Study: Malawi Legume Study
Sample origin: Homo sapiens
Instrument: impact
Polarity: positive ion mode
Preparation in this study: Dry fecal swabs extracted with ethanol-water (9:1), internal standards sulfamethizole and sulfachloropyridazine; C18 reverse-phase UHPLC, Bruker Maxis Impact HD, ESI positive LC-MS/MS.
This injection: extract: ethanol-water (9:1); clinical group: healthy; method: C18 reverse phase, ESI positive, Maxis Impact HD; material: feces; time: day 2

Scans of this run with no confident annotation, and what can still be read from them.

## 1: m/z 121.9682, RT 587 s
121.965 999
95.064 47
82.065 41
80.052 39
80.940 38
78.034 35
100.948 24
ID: Reads as inorganic or metal-containing ion. This scan alone may not settle the call. Confidence 0.65.

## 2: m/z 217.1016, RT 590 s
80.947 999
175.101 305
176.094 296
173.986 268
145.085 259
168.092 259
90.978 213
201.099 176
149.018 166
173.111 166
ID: Reads as inorganic or metal-containing ion. This scan alone may not settle the call. Confidence 0.69.

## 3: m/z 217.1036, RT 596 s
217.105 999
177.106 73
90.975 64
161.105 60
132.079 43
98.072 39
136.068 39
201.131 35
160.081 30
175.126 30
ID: Reads as inorganic or metal-containing ion. This scan alone may not settle the call. Confidence 0.72.

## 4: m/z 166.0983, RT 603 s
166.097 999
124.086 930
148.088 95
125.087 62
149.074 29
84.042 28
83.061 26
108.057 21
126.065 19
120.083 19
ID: Ion C8H12N3O+, likely [M+H]+ of C8H11N3O; structure open. Confidence 0.84.
Peak assignments: m/z 166.097 C8H12N3O+ (precursor) | m/z 124.086 C6H10N3+
Ranked candidates for C8H11N3O [M+H]+: 0.06 N-(2,4-diaminophenyl)acetamide, CC(=O)Nc1ccc(N)cc1N | 0.05 CC(=O)Nc1ccc(C)c(N)n1 (in silico) | 0.04 CC(=O)Nc1nc(N)ccc1C (in silico) | 0.04 CC(=O)Nc1cc(C)cc(N)n1 (in silico) | 0.81 other

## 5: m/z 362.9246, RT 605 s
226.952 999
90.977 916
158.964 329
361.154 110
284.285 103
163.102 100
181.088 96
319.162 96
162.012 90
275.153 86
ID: Reads as inorganic or metal-containing ion. Confidence 0.80.

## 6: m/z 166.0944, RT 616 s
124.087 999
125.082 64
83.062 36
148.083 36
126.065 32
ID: Tentative composition C10H13O2+. The selected precursor is its M+1 isotope peak.

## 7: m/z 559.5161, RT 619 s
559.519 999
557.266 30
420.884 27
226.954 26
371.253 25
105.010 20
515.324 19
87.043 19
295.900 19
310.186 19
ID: Tentative composition C34H68N2NaO2+. Another ion of the same compound would help confirm this.

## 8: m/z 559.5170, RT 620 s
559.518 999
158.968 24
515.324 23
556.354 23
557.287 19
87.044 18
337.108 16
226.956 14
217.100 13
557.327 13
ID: Tentative composition C34H68N2NaO2+. Another ion of the same compound would help confirm this.

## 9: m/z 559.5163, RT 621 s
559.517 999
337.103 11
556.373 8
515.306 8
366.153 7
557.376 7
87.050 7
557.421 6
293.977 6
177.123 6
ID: Tentative composition C34H68N2NaO2+. Another ion of the same compound would help confirm this.

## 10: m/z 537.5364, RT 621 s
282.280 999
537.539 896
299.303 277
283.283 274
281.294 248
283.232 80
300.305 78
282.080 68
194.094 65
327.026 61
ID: Tentatively N-[2-(hexadecanoylamino)ethyl]hexadecanamide, CCCCCCCCCCCCCCCC(=O)NCCNC(=O)CCCCCCCCCCCCCCC or a related isomer (C34H68N2O2, [M+H]+). This scan alone may not settle the call. Confidence 0.59.
Peak assignments: m/z 537.539 C34H69N2O2+ (precursor) | m/z 282.280 C18H36NO+ | m/z 281.294 C18H37N2+
Ranked candidates for C34H68N2O2 [M+H]+: 0.59 N-[2-(hexadecanoylamino)ethyl]hexadecanamide, CCCCCCCCCCCCCCCC(=O)NCCNC(=O)CCCCCCCCCCCCCCC | 0.41 other

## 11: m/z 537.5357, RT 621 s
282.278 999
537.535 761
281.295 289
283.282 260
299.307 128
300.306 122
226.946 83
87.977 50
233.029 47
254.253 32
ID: Tentatively N-[2-(hexadecanoylamino)ethyl]hexadecanamide, CCCCCCCCCCCCCCCC(=O)NCCNC(=O)CCCCCCCCCCCCCCC or a related isomer (C34H68N2O2, [M+H]+). This scan alone may not settle the call. Confidence 0.70.
Peak assignments: m/z 537.535 C34H69N2O2+ (precursor) | m/z 299.307 C18H39N2O+ | m/z 282.278 C18H36NO+ | m/z 281.295 C18H37N2+
Ranked candidates for C34H68N2O2 [M+H]+: 0.70 N-[2-(hexadecanoylamino)ethyl]hexadecanamide, CCCCCCCCCCCCCCCC(=O)NCCNC(=O)CCCCCCCCCCCCCCC | 0.30 other

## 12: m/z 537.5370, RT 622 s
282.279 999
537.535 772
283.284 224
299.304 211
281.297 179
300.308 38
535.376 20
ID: Tentatively N-[2-(hexadecanoylamino)ethyl]hexadecanamide, CCCCCCCCCCCCCCCC(=O)NCCNC(=O)CCCCCCCCCCCCCCC or a related isomer (C34H68N2O2, [M+H]+). Likely class: Fatty Acyls. This scan alone may not settle the call. Confidence 0.59.
Peak assignments: m/z 537.535 C34H69N2O2+ (precursor) | m/z 299.304 C18H39N2O+ | m/z 282.279 C18H36NO+ | m/z 281.297 C18H37N2+
Ranked candidates for C34H68N2O2 [M+H]+: 0.59 N-[2-(hexadecanoylamino)ethyl]hexadecanamide, CCCCCCCCCCCCCCCC(=O)NCCNC(=O)CCCCCCCCCCCCCCC | 0.41 other

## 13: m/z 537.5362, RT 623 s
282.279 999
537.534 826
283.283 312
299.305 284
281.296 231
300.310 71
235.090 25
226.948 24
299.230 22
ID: Tentatively N-[2-(hexadecanoylamino)ethyl]hexadecanamide, CCCCCCCCCCCCCCCC(=O)NCCNC(=O)CCCCCCCCCCCCCCC or a related isomer (C34H68N2O2, [M+H]+). Confidence 0.68.
Peak assignments: m/z 537.534 C34H69N2O2+ (precursor) | m/z 299.305 C18H39N2O+ | m/z 282.279 C18H36NO+ | m/z 281.296 C18H37N2+
Ranked candidates for C34H68N2O2 [M+H]+: 0.68 N-[2-(hexadecanoylamino)ethyl]hexadecanamide, CCCCCCCCCCCCCCCC(=O)NCCNC(=O)CCCCCCCCCCCCCCC | 0.32 other

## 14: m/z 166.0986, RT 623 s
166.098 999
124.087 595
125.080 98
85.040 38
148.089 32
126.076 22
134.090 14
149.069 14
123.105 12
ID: Ion C8H12N3O+, likely [M+H]+ of C8H11N3O; structure open. This scan alone may not settle the call. Confidence 0.80.
Peak assignments: m/z 166.098 C8H12N3O+ (precursor) | m/z 124.087 C6H10N3+ | m/z 85.040 C3H5N2O+
Ranked candidates for C8H11N3O [M+H]+: 0.07 N-(2,5-dimethylpyrimidin-4-yl)acetamide, CC(=O)Nc1nc(C)ncc1C (in silico) | 0.03 CC(=O)Nc1cnc(C)nc1C (in silico) | 0.03 CC(=O)Nc1nc(C)cnc1C (in silico) | 0.87 other

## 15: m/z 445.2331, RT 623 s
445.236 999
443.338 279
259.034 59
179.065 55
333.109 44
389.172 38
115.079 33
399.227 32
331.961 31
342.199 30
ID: Mass differences fit CH2O2 to 399.227, C4H8 to 389.172.
